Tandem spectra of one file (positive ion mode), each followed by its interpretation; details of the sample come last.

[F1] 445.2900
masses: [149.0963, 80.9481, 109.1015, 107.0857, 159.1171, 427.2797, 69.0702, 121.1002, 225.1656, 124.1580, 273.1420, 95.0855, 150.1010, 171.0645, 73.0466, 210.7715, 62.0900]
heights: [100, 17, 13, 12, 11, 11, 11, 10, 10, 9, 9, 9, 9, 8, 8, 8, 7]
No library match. No formula scored well. Mass differences fit H2O to 427.2797. Low-mass fragments fit 149.0963 C10H13O+, 109.1015 C8H13+, 107.0857 C8H11+. tR 361 s.

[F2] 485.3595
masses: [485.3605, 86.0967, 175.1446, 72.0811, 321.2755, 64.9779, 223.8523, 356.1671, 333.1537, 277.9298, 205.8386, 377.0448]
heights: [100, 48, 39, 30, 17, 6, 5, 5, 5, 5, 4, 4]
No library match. Tentative formulas, best first: C26H49N2O6+ 0.13. Low-mass fragments fit 86.0967 C5H12N+, 72.0811 C4H10N+. tR 425 s.

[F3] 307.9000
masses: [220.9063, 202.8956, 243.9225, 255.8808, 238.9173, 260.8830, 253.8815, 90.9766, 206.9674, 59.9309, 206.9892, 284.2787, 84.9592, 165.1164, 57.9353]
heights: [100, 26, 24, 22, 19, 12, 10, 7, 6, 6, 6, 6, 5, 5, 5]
Likely inorganic or metal-containing ion. Estimated probability 0.80. tR 721 s.

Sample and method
Species: Rattus norvegicus
Mass spectrometer: Q Exactive
Preparation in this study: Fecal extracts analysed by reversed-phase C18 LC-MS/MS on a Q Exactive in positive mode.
Material: feces
Treatment: prebiotic diet
Setting: normal light-dark cycle
Project: ONR Primary - Rat - fecal
Tags: ONR, Stool, metabolomics, sleep, GNPS
